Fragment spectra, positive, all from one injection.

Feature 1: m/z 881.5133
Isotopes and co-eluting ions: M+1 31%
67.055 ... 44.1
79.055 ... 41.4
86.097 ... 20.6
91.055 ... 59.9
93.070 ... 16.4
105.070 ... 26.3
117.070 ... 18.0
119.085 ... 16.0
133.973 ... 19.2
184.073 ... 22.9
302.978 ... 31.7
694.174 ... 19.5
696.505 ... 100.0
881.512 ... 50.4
No annotation. Retention 159 s.

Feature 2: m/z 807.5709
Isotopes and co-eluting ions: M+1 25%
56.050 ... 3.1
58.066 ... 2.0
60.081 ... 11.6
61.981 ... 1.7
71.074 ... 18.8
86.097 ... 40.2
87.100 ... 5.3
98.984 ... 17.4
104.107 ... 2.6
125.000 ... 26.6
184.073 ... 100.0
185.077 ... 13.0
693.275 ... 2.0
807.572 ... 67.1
Likely the lipid PC 38:6 (C46H80NO8P, [M+H]+). The selected precursor is its M+1 isotope peak. Estimated probability 0.88. Retention 162 s.

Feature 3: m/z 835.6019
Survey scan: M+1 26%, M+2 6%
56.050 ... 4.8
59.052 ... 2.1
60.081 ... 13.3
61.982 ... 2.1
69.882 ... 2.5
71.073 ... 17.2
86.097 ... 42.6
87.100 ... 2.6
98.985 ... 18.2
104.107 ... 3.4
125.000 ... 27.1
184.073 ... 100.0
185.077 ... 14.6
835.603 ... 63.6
Likely the lipid PC 40:6 (C48H84NO8P, [M+H]+). The selected precursor is its M+1 isotope peak. Estimated probability 0.88. Retention 167 s.

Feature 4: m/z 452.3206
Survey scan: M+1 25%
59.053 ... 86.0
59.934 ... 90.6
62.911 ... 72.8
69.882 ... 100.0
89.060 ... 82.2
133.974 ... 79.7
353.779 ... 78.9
Composition C22H46NO8+; not identified further. A better scan would help confirm this. Some main peaks are unassigned, so the spectrum may be mixed. Retention 168 s.

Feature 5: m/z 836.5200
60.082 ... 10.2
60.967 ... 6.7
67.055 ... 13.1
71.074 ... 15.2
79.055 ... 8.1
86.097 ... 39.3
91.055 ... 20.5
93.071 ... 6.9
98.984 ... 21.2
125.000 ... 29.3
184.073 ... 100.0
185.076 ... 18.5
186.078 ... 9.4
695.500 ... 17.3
No annotation. The spectrum may be mixed. Retention 169 s.

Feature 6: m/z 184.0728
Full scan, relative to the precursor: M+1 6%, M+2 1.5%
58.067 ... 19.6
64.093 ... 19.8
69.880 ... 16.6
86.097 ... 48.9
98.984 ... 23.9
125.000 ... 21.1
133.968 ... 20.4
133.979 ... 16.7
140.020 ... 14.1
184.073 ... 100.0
Composition C5H15NO4P+; not identified further. May be an in-source fragment. Retention 169 s.

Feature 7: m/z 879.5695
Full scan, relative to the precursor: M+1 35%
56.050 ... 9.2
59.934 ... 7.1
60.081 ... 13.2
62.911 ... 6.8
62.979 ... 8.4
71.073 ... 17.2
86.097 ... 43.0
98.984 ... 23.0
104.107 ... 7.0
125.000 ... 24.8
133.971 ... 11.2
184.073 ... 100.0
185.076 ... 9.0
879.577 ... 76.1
Likely the lipid PC 44:12 (C52H80NO8P, [M+H]+). The selected precursor is its M+1 isotope peak. Estimated probability 0.81. Retention 174 s.

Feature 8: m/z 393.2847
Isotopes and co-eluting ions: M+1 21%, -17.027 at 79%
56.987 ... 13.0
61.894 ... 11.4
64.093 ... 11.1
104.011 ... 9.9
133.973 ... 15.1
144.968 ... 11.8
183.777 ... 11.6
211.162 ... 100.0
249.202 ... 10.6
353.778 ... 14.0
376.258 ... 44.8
Ion formula probably C21H37N4O3+. A better scan would help confirm this. Some main peaks are unassigned, so the spectrum may be mixed. Retention 176 s.

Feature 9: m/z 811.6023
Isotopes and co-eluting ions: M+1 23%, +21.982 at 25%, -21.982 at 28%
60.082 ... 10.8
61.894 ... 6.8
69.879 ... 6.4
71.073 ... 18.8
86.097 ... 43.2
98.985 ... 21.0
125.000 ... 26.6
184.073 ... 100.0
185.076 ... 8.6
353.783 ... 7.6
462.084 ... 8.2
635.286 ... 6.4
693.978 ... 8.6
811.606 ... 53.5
Likely the lipid PC 38:4 (C46H84NO8P, [M+H]+). The selected precursor is its M+1 isotope peak. Estimated probability 0.88. Retention 178 s.

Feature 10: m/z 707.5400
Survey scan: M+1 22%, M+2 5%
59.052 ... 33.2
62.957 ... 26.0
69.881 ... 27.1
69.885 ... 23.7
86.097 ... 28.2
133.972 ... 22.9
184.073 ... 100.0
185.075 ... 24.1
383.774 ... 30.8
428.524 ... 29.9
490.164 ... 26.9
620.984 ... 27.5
Composition C38H77NO8P+; not identified further. The selected precursor is its M+1 isotope peak. Retention 178 s.

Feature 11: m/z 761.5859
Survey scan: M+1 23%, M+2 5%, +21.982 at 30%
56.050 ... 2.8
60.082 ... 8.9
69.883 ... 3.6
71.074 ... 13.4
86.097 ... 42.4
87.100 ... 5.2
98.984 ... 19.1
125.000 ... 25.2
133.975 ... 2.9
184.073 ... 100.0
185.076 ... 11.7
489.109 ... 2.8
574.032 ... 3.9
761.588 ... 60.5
C42H83NO8P+; most likely C42H82NO8P as [M+H]+. No structure assigned. Likely class: Glycerophospholipids. The selected precursor is its M+1 isotope peak. Estimated probability 0.90. Retention 181 s.

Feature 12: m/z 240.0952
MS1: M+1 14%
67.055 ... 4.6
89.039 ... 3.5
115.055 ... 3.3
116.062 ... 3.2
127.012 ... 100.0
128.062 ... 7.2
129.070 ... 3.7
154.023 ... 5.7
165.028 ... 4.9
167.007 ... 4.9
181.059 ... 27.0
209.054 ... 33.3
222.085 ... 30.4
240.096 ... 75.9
Composition C13H17ClNO+; not identified further. The selected precursor is its M+2 isotope peak. Retention 183 s.

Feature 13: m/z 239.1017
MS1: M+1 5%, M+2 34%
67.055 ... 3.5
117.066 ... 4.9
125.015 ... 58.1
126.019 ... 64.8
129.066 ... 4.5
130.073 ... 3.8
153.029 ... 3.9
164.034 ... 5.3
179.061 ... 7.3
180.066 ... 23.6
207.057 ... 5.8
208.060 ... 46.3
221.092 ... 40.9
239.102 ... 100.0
Composition C13H17ClNO+; not identified further. The selected precursor is its M+1 isotope peak. Retention 184 s.

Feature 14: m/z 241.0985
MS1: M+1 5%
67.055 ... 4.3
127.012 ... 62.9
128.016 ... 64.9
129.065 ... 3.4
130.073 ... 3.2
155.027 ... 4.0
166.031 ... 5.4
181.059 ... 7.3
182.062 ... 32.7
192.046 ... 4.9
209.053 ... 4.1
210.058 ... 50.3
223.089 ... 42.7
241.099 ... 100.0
Reads as iron adduct ion (FeC10H21N2O+). Estimated probability 0.90. Retention 184 s.

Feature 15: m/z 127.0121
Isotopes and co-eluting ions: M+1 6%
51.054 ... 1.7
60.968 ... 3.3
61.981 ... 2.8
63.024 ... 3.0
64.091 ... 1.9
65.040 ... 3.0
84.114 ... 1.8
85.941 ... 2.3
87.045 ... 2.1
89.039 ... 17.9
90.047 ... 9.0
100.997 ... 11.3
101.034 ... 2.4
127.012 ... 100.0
No annotation. Retention 186 s.

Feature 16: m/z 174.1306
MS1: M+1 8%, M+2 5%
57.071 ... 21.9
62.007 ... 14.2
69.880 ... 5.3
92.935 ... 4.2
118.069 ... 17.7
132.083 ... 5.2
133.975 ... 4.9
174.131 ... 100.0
C9H20NS+; most likely C9H19NS as [M+H]+. No structure assigned. Estimated probability 0.90. Retention 186 s.
Structure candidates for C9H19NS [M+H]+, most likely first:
  N,N-dibutylmethanethioamide, CCCCN(C=S)CCCC 0.22
  not listed 0.78
Peak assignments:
  57.071 C4H9+
  62.007 CH4NS+
  118.069 C5H12NS+ loss of C4H8
  174.131 precursor

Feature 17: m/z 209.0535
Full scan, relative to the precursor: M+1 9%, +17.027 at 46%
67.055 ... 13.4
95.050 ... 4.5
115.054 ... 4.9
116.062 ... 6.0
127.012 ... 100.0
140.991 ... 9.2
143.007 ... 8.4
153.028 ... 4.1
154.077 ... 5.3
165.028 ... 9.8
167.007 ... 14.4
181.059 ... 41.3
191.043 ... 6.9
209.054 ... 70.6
Composition C12H12ClO+; not identified further. The selected precursor is its M+2 isotope peak. Retention 186 s.

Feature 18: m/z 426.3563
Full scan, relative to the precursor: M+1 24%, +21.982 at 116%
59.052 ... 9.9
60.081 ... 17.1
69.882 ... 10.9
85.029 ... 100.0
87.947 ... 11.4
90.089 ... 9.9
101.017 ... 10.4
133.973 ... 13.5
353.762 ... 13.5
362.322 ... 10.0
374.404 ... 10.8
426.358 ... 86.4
Ion formula probably C25H48NO4+. Likely class: Fatty Acyls. Estimated probability 0.78. Retention 188 s.
Peak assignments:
  60.081 C3H10N+
  85.029 C4H5O2+
  426.358 precursor

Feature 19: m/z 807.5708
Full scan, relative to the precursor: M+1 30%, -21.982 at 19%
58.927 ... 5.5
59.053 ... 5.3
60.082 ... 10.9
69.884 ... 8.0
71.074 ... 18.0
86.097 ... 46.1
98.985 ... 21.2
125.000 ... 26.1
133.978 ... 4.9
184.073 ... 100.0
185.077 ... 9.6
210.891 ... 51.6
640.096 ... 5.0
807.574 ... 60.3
Likely the lipid PC 38:6 (C46H80NO8P, [M+H]+). The selected precursor is its M+1 isotope peak. Estimated probability 0.87. Retention 189 s.

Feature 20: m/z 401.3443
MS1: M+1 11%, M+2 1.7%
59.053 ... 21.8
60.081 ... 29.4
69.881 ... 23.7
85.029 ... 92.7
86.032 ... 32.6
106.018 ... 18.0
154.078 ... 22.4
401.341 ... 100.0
Ion formula probably C23H46NO4+. The selected precursor is its M+1 isotope peak. Estimated probability 0.75. Retention 189 s.

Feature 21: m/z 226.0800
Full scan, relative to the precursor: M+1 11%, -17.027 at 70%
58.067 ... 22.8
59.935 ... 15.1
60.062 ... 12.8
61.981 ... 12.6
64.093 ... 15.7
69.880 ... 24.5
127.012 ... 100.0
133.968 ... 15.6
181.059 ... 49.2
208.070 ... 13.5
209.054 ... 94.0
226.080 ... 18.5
Composition C12H15ClNO+; not identified further. The selected precursor is its M+2 isotope peak. Retention 191 s.

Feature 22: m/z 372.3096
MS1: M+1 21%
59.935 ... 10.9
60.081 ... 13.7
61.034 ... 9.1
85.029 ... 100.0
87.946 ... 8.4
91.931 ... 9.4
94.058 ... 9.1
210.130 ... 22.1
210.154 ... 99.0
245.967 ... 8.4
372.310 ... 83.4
Ion formula probably C21H42NO4+. Retention 191 s.

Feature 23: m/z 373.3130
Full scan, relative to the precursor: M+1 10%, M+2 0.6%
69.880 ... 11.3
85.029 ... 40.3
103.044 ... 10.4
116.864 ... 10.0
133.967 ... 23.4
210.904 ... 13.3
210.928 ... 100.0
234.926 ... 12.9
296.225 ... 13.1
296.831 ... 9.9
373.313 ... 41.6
Ion formula probably C21H42NO4+. The selected precursor is its M+1 isotope peak. Retention 193 s.

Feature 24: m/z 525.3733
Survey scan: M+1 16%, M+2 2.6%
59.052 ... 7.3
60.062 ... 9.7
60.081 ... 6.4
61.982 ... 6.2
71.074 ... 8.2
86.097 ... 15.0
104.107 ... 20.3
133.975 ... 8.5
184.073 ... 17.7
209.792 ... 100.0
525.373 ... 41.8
Ion formula probably C26H55NO7P+. The selected precursor is its M+1 isotope peak. Retention 194 s.

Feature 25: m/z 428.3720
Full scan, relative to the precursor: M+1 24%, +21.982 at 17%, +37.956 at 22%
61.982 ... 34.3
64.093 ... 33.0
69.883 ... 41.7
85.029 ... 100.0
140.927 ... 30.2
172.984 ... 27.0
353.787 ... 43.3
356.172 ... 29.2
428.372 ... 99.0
Ion formula probably C25H50NO4+. Some main peaks are unassigned, so the spectrum may be mixed. Retention 196 s.

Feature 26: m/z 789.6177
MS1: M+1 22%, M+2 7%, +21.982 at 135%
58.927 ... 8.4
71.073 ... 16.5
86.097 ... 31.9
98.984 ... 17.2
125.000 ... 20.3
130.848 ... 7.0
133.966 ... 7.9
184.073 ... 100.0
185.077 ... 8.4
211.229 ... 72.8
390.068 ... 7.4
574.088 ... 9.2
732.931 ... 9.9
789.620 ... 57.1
Tentatively the lipid PC 36:1 (C44H86NO8P, [M+H]+). The selected precursor is its M+1 isotope peak. Estimated probability 0.67. Retention 196 s.

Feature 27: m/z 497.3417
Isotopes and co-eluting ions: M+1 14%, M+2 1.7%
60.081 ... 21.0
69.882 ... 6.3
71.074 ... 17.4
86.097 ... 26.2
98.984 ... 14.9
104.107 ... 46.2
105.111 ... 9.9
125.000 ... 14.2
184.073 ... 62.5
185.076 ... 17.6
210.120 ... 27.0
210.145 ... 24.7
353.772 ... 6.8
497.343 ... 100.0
Composition C24H51NO7P+; not identified further. Likely class: Glycerophospholipids. The selected precursor is its M+1 isotope peak. Estimated probability 0.98. Retention 196 s.

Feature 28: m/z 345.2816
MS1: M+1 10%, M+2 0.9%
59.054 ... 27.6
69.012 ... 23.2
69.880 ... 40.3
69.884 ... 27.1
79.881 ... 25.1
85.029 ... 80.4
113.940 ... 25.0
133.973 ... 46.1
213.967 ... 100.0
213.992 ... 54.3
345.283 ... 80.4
Ion formula probably C19H38NO4+. The selected precursor is its M+1 isotope peak. Retention 201 s.

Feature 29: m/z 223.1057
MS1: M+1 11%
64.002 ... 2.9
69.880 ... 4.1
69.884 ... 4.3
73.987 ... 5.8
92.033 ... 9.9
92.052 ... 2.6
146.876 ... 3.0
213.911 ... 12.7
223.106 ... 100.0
Ion formula probably C12H17N2S+. The selected precursor is its M+2 isotope peak. Retention 201 s.

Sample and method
Organism: Mus musculus
Acquired on: Thermo Q Exactive Orbitrap
Study design: Mouse pups with oxygen-induced retinopathy were given L-serine or vehicle by intraperitoneal injection from postnatal day 12 to 16. Retinas were collected at postnatal day 17 for metabolomics to test how serine supplementation changes retinal metabolism.
Strain: C57BL/6J
Health: oxygen-induced retinopathy
Treatment: vehicle (PBS)
Time: postnatal day 17
Material: retina
Dataset: Exogenous L-serine supply protects against retinopathy of prematurity in a murine model
Repository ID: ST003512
